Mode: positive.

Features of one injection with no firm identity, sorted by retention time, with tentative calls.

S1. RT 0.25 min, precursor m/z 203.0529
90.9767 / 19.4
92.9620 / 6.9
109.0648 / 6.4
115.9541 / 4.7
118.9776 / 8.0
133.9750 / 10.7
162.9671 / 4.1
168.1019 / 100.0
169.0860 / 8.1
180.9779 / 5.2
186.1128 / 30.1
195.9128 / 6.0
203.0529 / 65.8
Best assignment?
Tentative composition C6H12NaO6+. A better scan would help confirm this. Much of the strong signal is not assigned to this ion.

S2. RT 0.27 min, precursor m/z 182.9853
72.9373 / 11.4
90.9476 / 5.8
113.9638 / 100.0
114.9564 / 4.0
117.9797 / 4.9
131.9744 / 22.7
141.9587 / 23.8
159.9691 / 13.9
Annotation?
Reads as inorganic or metal-containing ion.

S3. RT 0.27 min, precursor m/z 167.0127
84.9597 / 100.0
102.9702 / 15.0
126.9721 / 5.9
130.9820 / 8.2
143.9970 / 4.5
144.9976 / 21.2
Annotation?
Reads as inorganic or metal-containing ion.
